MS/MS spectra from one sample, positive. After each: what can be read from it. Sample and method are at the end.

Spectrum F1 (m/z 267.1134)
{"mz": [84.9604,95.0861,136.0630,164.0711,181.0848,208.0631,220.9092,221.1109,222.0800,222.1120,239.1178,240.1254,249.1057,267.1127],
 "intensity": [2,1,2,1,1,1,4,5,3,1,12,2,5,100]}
Ion C16H15N2O2+, likely [M+H]+ of C16H14N2O2; structure open. Observed at 2.5 min.

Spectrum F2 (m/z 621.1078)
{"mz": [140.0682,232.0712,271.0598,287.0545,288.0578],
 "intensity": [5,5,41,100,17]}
Ion C27H25O17+, likely [M]+ of C27H25O17; structure open. Observed at 2.4 min.
Candidates for C27H25O17 [M]+, with the chance of each: Cyanidin 3-(3'',6''-dimalonylglucoside), O=C(O)CC(=O)OCC1OC(Oc2cc3c(O)cc(O)cc3[o+]c2-c2ccc(O)c(O)c2)C(O)C(OC(=O)CC(=O)O)C1O (9%); O=C(O)CC(=O)OC1OC(CO)C(Oc2cc3c(O)cc(O)cc3[o+]c2-c2ccc(O)c(O)c2)C(O)C1OC(=O)CC(=O)O (7%); something else (84%)
Fragment ions: 271.0598 C15H11O5+; 287.0545 C15H11O6+

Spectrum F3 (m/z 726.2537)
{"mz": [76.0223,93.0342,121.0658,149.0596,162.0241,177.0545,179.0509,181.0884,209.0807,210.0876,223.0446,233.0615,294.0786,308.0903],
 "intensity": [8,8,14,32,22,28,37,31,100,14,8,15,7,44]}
Tentative composition C32H44N3O14S+. Observed at 2.4 min.
Candidates for C32H43N3O14S [M+H]+, with the chance of each: COc1cc(C(SCC(NC(=O)CCC(N)C(=O)O)C(=O)NCC(=O)O)C(CO)Oc2c(OC)cc(C=CCO)cc2OC)cc(OC)c1O (in silico) (12%); something else (88%)
Fragment ions: 76.0223 C2H6NS+; 93.0342 C6H5O+; 121.0658 C8H9O+; 149.0596 C9H9O2+; 162.0241 C8H6N2S+•; 177.0545 C10H9O3+; 179.0509 C8H9N3S+•; 209.0807 C11H13O4+; 210.0876 C9H12N3O3+; 223.0446 C7H11O8+

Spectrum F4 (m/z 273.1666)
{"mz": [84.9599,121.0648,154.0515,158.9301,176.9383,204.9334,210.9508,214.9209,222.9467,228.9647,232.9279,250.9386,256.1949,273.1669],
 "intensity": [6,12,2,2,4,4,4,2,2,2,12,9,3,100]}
Tentative composition C12H26NaO5+. Another ion of the same compound would help confirm this. Observed at 2.4 min.

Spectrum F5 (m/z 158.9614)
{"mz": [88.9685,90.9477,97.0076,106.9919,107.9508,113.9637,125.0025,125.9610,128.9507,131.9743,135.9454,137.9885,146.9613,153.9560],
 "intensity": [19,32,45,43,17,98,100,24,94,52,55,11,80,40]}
Likely inorganic or metal-containing ion. Observed at 2.4 min.

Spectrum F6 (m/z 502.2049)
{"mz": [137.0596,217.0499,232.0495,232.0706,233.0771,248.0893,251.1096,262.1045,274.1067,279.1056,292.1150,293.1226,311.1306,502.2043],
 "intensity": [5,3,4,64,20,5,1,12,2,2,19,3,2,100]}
Ion C24H33NNaO9+, likely [M+Na]+ of C24H33NO9; structure open. Observed at 2.4 min.
Candidates for C24H33NO9 [M+Na]+, with the chance of each: COc1cc(C(NCCO)C(CO)Oc2c(OC)cc(C=CCO)cc2OC)cc(OC)c1O (in silico) (20%); something else (80%)
Fragment ions: 137.0596 C8H9O2+; 217.0499 C12H9O4+; 232.0706 C11H13NaO4+•; 233.0771 C11H14NaO4+; 248.0893 C11H15NNaO4+; 262.1045 C12H17NNaO4+; 292.1150 C13H19NNaO5+; 502.2043 C24H33NNaO9+ (precursor)

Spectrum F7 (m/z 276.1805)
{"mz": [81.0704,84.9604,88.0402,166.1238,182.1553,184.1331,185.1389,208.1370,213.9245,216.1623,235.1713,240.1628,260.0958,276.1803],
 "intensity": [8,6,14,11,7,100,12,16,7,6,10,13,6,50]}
Tentative composition C13H26NO5+. Observed at 2.4 min.
Fragment ions: 81.0704 C6H9+ loss of C7H17NO5; 88.0402 C3H6NO2+ loss of C10H20O3; 184.1331 C10H18NO2+ loss of C3H8O3; 276.1803 C13H26NO5+ (precursor)

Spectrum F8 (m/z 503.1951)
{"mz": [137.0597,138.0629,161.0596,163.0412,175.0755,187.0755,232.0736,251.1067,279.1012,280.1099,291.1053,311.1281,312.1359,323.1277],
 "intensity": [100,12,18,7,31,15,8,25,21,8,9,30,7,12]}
Tentative composition C26H31O10+. This scan alone may not settle the call. Observed at 2.4 min.
Fragment ions: 137.0597 C8H9O2+; 161.0596 C10H9O2+; 175.0755 C11H11O2+; 187.0755 C12H11O2+; 251.1067 C17H15O2+; 279.1012 C18H15O3+; 311.1281 C19H19O4+ loss of C7H12O6; 323.1277 C20H19O4+ loss of C6H12O6

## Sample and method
Species: Zea mays with Bacillus subtilis
MS platform: Q-Exactive
Preparation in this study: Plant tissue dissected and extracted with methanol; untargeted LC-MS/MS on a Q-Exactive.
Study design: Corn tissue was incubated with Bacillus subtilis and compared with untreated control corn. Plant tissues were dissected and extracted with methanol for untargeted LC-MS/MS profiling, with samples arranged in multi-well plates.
Material: corn plant tissue
Extract: methanol
Treatment: Bacillus subtilis inoculation
Title: Corn-Bacillus Interaction V
Accession: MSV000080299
